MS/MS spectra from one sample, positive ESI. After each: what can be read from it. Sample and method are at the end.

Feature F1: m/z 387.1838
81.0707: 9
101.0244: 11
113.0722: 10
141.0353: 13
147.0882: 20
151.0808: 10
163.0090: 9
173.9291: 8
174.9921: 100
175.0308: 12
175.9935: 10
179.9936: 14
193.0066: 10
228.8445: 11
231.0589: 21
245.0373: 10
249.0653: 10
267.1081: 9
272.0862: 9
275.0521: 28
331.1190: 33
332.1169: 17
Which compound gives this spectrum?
Low-mass fragments fit 81.0707 C6H9+. Formula: undetermined. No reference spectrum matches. Eluted at 5.0 min.

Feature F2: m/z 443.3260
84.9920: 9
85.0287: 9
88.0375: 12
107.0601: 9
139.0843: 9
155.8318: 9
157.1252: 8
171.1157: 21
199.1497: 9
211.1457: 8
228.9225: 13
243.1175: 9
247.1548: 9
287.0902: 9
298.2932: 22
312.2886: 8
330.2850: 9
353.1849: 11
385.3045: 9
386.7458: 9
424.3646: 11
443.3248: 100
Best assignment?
Low-mass fragments fit 107.0601 C6H7N2+, 85.0287 C4H5O2+. Formula: undetermined. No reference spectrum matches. Eluted at 6.5 min.

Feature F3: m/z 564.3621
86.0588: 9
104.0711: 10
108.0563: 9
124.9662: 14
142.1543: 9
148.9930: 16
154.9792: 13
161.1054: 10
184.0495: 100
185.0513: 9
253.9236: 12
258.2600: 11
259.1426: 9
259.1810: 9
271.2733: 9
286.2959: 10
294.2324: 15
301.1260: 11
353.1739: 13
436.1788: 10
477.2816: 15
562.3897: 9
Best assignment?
Low-mass fragments fit 104.0711 C4H10NO2+. Formula: undetermined. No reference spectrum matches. Eluted at 6.0 min.

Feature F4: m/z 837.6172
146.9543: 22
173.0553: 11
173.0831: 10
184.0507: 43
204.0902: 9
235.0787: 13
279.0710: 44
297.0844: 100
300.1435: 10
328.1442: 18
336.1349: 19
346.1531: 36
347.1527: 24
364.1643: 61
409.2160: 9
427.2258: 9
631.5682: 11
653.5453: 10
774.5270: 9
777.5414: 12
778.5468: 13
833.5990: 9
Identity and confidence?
Losses from the precursor: C3H9N to 778.5468. Low-mass fragments fit 173.0553 C6H9N2O4+. Formula: undetermined. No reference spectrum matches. Eluted at 7.2 min.

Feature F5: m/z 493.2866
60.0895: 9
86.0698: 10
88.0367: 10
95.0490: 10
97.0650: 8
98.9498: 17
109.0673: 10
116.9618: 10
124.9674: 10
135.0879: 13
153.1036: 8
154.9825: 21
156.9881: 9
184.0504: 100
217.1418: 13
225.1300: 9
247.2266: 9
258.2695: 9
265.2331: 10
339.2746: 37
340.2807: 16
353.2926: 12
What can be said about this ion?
Formula: undetermined. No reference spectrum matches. Eluted at 5.9 min.

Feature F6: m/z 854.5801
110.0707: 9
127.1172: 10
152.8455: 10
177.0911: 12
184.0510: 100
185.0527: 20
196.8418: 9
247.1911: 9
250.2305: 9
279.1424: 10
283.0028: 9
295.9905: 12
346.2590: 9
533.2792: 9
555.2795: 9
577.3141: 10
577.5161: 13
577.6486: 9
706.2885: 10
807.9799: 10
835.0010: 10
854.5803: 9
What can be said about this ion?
Low-mass fragments fit 110.0707 C5H8N3+. Formula: undetermined. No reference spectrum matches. Eluted at 5.9 min.

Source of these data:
Source: Homo sapiens
Instrument: maXis
Material: sputum
Method: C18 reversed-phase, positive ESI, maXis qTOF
Data set: Cross Sectional CF Sputum Samples
